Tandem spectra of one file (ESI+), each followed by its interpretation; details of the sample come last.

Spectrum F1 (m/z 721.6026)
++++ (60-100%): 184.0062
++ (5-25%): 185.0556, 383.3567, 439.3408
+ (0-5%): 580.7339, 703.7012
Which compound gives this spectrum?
Best ion formula, uncertain: C43H81N2O6+. This ion alone may not settle the call. Observed at 62.5 min.

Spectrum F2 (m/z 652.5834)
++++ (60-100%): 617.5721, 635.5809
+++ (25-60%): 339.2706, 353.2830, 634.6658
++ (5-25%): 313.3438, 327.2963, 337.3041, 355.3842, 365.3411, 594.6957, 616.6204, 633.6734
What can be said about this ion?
Best ion formula, uncertain: C40H78NO5+. This scan alone may not settle the call. (p = 0.70). Observed at 62.2 min.
Peak formulas, by exact mass: 313.3438 C21H45O+; 353.2830 C25H37O+; 617.5721 C40H75NO3+•

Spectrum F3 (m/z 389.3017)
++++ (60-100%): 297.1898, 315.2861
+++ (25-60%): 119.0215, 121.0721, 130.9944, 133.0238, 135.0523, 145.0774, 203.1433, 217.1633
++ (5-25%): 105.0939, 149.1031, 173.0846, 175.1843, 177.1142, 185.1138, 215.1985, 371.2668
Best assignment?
Ion formula C25H41O3+; adduct and structure open. This scan alone may not settle the call. Some main peaks are unassigned, so the spectrum may be mixed. Observed at 62.4 min.

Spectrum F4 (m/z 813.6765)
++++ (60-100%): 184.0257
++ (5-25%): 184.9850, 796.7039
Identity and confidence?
Ion formula C47H94N2O6P+; adduct and structure open. This ion alone may not settle the call. Observed at 62.7 min.

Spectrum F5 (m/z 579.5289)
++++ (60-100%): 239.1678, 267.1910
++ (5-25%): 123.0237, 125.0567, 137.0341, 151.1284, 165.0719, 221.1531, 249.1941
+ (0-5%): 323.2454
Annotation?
Ion formula C37H71O4+; adduct and structure open. This scan alone may not settle the call. Observed at 62.6 min.

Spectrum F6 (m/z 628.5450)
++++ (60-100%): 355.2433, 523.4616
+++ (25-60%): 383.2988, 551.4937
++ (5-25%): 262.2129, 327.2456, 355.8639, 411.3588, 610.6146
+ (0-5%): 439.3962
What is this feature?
Best ion formula, uncertain: C37H74NO6+. Some main peaks are unassigned, so the spectrum may be mixed. Observed at 62.4 min.

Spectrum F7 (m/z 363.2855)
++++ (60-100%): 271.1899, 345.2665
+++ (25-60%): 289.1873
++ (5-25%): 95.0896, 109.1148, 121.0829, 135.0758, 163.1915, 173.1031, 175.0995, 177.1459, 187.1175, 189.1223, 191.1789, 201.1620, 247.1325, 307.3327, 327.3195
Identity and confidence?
Ion formula C23H39O3+; adduct and structure open. This scan alone may not settle the call. Some main peaks are unassigned, so the spectrum may be mixed. Observed at 62.0 min.

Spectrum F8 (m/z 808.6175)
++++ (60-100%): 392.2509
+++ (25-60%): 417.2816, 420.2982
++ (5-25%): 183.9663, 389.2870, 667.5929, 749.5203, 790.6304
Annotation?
Ion formula C47H87NO7P+; adduct and structure open. This scan alone may not settle the call. Observed at 62.6 min.

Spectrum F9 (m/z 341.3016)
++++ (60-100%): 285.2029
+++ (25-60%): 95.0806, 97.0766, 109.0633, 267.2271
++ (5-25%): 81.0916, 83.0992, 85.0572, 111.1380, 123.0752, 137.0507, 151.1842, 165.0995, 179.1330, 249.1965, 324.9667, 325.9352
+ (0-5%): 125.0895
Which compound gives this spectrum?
Ion formula C21H41O3+; adduct and structure open. This scan alone may not settle the call. Some main peaks are unassigned, so the spectrum may be mixed. Observed at 62.7 min.

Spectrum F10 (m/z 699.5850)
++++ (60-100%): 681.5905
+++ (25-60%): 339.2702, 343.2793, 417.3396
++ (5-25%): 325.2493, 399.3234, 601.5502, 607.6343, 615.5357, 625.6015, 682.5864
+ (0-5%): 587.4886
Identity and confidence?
Best ion formula, uncertain: C45H79O5+. Some main peaks are unassigned, so the spectrum may be mixed. Observed at 62.5 min.

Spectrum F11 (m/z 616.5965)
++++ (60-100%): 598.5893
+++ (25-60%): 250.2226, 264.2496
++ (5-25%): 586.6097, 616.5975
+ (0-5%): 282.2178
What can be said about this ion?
A weak lead: Cer 41:2;O2, C41H79NO3, [M+H-H2O]+. This scan alone may not settle the call. (p = 0.92). Observed at 62.3 min.
Peak formulas, by exact mass: 598.5893 C41H76NO+; 616.5975 C41H78NO2+ (precursor)

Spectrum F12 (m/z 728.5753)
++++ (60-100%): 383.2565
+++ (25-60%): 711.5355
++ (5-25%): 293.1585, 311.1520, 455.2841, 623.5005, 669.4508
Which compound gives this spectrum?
Best ion formula, uncertain: C45H78NO6+. Observed at 62.1 min.
Peak formulas, by exact mass: 383.2565 C25H35O3+; 623.5005 C41H67O4+

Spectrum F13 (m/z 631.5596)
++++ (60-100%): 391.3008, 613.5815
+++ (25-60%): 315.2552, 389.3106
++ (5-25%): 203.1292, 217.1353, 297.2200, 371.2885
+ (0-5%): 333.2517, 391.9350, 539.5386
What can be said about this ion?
Ion formula C41H75O4+; adduct and structure open. This scan alone may not settle the call. Some main peaks are unassigned, so the spectrum may be mixed. Observed at 62.6 min.

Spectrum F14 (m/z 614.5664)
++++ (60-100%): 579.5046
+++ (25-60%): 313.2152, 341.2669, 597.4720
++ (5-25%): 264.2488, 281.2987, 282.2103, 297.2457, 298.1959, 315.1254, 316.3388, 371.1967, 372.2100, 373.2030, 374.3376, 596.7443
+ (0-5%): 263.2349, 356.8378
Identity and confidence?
Best ion formula, uncertain: C37H76NO5+. Some main peaks are unassigned, so the spectrum may be mixed. Observed at 62.6 min.

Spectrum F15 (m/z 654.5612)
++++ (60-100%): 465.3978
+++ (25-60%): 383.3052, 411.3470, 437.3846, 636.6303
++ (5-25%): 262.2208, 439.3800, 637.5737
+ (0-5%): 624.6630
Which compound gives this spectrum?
Ion formula C39H76NO6+; adduct and structure open. Observed at 61.9 min.

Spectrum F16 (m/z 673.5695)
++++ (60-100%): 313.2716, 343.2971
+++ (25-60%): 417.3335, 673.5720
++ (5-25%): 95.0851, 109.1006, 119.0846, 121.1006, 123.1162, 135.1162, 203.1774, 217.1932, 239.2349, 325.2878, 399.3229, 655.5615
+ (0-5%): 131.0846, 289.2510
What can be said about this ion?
Ion C43H77O5+, likely [M+H]+ of C43H76O5; structure open. (p = 0.89). Observed at 62.2 min.
Peak formulas, by exact mass: 95.0851 C7H11+; 109.1006 C8H13+; 119.0846 C9H11+; 121.1006 C9H13+; 123.1162 C9H15+; 131.0846 C10H11+; 135.1162 C10H15+; 203.1774 C15H23+; 217.1932 C16H25+; 239.2349 C16H31O+; 289.2510 C20H33O+; 313.2716 C19H37O3+; 325.2878 C24H37+; 343.2971 C24H39O+; 399.3229 C27H43O2+; 417.3335 C27H45O3+; 655.5615 C43H75O4+; 673.5720 C43H77O5+ (precursor)

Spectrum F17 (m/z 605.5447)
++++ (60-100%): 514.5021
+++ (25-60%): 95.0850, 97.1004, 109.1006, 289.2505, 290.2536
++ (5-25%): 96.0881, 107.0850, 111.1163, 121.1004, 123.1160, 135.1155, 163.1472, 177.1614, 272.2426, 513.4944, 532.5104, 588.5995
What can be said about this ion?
Best ion formula, uncertain: C39H73O4+. (p = 0.53). Observed at 62.0 min.
Peak formulas, by exact mass: 95.0850 C7H11+; 97.1004 C7H13+; 107.0850 C8H11+; 109.1006 C8H13+; 111.1163 C8H15+; 121.1004 C9H13+; 123.1160 C9H15+; 135.1155 C10H15+; 163.1472 C12H19+; 289.2505 C20H33O+

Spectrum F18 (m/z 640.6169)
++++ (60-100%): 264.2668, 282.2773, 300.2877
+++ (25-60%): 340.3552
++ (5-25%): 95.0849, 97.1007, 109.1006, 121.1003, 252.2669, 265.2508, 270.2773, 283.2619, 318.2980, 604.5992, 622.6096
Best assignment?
A weak lead: Cer 40:0;O3, C40H81NO4, [M+H]+. (p = 0.65). Observed at 62.1 min.
Peak formulas, by exact mass: 95.0849 C7H11+; 97.1007 C7H13+; 109.1006 C8H13+; 121.1003 C9H13+; 252.2669 C17H34N+; 264.2668 C18H34N+; 265.2508 C18H33O+; 270.2773 C17H36NO+; 282.2773 C18H36NO+; 283.2619 C18H35O2+; 300.2877 C18H38NO2+; 318.2980 C18H40NO3+; 340.3552 C22H46NO+; 604.5992 C40H78NO2+; 622.6096 C40H80NO3+

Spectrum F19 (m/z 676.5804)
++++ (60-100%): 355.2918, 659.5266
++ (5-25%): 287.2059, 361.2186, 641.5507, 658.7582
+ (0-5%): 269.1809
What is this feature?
Ion formula C42H78NO5+; adduct and structure open. This scan alone may not settle the call. Some main peaks are unassigned, so the spectrum may be mixed. Observed at 62.3 min.

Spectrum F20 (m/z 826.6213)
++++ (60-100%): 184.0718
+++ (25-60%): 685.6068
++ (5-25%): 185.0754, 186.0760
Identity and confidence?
Best ion formula, uncertain: C47H89NO8P+. Likely class: Glycerophospholipids. (p = 0.86). Observed at 62.0 min.
Peak formulas, by exact mass: 184.0718 C5H15NO4P+; 685.6068 C45H81O4+

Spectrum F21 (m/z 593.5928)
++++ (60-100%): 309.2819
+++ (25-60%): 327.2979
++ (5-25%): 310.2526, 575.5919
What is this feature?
Ion formula C38H77N2O2+; adduct and structure open. This scan alone may not settle the call. Some main peaks are unassigned, so the spectrum may be mixed. Observed at 62.2 min.

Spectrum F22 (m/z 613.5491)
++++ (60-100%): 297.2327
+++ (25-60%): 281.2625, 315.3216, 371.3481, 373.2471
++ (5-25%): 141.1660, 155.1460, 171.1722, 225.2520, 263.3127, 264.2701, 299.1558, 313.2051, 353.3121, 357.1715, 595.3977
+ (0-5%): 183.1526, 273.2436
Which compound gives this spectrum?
Best ion formula, uncertain: C41H73O3+. This ion alone may not settle the call. Some main peaks are unassigned, so the spectrum may be mixed. Observed at 62.7 min.

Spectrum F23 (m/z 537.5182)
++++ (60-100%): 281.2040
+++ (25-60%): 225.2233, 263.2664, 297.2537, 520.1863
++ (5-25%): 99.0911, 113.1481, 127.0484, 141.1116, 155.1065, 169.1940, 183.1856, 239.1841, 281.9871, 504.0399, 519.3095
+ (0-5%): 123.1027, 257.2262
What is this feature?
Low-mass fragments fit 169.1940 C12H25+, 99.0911 C5H11N2+. No formula scored well. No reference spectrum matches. Observed at 62.7 min.

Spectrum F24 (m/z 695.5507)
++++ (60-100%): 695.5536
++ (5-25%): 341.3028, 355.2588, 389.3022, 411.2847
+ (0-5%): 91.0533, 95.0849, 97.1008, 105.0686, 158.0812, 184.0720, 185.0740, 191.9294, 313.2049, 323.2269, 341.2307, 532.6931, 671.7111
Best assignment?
Best ion formula, uncertain: C43H76NaO5+. Observed at 62.7 min.
Peak formulas, by exact mass: 91.0533 C7H7+; 95.0849 C7H11+; 97.1008 C7H13+; 105.0686 C8H9+; 184.0720 C9H12O4+•; 341.2307 C19H33O5+; 341.3028 C21H41O3+; 355.2588 C22H36NaO2+; 389.3022 C25H41O3+; 411.2847 C25H40NaO3+; 695.5536 C43H76NaO5+ (precursor)

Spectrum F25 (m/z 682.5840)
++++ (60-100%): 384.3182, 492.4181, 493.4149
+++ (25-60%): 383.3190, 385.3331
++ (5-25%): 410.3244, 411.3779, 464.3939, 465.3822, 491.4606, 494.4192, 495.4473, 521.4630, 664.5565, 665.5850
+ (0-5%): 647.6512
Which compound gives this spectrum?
Best ion formula, uncertain: C41H78NO6+. What was isolated is the M+2 isotope of that ion. Observed at 62.5 min.

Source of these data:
Species: Mus musculus
Sample: strain: C57BL/6J; method: LC-MS/MS lipidomics, HSS T3 column, Velos Orbitrap, positive mode; material: lung
Dataset: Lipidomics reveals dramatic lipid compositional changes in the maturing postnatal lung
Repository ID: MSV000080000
